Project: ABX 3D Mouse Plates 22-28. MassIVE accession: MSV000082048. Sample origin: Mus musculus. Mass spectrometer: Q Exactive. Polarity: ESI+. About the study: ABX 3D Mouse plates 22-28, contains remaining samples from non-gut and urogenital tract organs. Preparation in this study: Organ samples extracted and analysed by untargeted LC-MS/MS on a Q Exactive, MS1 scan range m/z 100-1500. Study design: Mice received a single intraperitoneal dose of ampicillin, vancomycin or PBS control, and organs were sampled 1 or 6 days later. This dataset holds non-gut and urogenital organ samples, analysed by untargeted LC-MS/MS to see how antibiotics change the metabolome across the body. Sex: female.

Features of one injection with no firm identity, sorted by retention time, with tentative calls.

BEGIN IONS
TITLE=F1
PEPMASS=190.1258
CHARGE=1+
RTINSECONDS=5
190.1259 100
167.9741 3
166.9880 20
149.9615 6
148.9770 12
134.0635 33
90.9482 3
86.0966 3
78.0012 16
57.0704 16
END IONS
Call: C9H20NOS+; most likely C9H19NOS as [M+H]+. No structure assigned. Confidence 0.72.
Assigned peaks: 57.0704 = C4H9+; 78.0012 = CH4NOS+; 86.0966 = C5H12N+; 134.0635 = C5H12NOS+; 190.1259 = precursor

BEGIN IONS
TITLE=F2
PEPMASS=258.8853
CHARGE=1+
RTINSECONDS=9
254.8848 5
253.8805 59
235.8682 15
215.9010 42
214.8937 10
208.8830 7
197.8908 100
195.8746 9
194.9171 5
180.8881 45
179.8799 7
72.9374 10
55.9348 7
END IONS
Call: Likely inorganic or metal-containing ion. Confidence 0.80.

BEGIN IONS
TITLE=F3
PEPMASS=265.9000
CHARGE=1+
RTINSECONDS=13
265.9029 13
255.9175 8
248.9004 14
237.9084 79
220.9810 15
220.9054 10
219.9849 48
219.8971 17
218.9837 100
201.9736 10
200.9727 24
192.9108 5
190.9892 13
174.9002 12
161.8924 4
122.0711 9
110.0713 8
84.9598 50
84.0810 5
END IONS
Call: Likely inorganic or metal-containing ion. Confidence 0.80.

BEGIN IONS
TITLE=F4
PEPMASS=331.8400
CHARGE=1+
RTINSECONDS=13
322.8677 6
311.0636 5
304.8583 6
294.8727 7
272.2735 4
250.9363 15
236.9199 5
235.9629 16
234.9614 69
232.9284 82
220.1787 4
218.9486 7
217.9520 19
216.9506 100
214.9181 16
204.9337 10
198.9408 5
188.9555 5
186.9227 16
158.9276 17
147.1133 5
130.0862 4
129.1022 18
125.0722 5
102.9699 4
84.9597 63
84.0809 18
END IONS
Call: Likely inorganic or metal-containing ion. Confidence 0.80.

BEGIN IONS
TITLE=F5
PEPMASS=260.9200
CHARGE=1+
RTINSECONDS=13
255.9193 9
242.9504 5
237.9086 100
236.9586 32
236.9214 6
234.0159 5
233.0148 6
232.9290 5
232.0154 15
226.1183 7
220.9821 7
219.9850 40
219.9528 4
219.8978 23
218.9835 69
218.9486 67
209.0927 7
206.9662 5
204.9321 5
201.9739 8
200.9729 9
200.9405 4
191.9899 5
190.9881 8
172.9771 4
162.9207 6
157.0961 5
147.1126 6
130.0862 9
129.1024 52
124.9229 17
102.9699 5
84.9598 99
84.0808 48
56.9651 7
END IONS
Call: Likely inorganic or metal-containing ion. Confidence 0.80.

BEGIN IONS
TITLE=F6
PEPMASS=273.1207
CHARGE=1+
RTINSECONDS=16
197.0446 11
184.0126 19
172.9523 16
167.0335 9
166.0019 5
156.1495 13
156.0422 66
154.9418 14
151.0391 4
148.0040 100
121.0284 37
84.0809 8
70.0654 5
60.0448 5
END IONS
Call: Tentative composition C10H22KN2O4+. This ion alone may not settle the call. Confidence 0.89.
Assigned peaks: 60.0448 = C2H6NO+; 70.0654 = C4H8N+; 84.0809 = C5H10N+; 121.0284 = C7H5O2+; 148.0040 = C5H5KN2O+•; 156.0422 = C5H11KNO2+

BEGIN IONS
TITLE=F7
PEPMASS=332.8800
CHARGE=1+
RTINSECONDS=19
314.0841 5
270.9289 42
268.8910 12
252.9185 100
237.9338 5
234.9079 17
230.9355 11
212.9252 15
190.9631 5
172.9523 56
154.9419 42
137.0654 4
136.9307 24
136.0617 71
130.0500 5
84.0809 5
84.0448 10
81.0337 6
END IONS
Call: Tentative composition C10H6Cl5O2+. Some main peaks are unassigned, so the spectrum may be mixed.

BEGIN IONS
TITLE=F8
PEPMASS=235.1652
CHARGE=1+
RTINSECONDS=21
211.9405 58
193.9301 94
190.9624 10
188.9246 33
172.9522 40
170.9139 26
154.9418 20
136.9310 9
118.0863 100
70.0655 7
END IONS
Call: The ion is C10H23N2O4+. Some main peaks are unassigned, so the spectrum may be mixed.

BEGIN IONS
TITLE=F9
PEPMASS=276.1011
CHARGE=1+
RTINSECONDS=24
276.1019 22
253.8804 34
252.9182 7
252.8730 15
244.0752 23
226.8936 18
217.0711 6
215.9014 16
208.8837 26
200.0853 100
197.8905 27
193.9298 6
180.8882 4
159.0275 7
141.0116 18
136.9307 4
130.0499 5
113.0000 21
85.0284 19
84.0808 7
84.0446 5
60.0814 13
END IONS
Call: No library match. Formula: undetermined. Neutral losses: CH4O to 244.0752. Low-mass fragments fit 85.0284 C4H5O2+, 84.0808 C5H10N+, 60.0814 C3H10N+.

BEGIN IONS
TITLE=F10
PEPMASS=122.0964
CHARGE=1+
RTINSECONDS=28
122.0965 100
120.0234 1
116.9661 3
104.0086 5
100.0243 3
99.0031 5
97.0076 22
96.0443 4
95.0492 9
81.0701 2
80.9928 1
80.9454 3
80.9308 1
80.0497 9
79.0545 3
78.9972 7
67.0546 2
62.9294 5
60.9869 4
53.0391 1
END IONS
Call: The ion is C8H12N+.

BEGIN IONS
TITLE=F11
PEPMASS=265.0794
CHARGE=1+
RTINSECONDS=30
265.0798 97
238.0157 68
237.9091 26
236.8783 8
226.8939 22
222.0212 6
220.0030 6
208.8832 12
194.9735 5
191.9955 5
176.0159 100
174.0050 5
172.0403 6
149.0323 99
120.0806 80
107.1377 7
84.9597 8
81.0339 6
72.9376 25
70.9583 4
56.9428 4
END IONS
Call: The ion is C10H14N2NaO5+.

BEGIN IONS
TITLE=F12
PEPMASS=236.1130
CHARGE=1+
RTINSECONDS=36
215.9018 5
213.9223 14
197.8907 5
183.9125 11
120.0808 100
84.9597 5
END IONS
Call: Tentative composition C9H18NO6+. This ion alone may not settle the call. Confidence 0.81.

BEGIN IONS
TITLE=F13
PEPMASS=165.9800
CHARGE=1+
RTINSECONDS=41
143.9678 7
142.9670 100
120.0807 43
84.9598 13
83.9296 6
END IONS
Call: Likely inorganic or metal-containing ion. Confidence 0.80.

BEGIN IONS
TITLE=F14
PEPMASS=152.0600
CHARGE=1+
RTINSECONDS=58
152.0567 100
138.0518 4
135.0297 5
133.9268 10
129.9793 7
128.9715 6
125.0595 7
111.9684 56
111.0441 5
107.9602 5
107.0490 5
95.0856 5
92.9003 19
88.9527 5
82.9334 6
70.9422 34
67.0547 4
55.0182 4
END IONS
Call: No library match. Formula: undetermined. Low-mass fragments fit 111.0441 C6H7O2+.

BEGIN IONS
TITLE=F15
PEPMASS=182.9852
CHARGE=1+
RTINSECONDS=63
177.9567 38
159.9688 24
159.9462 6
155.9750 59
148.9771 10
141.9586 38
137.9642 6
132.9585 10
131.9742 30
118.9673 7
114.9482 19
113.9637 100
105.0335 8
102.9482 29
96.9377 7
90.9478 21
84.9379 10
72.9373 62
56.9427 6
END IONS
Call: Likely inorganic or metal-containing ion. Confidence 0.80.
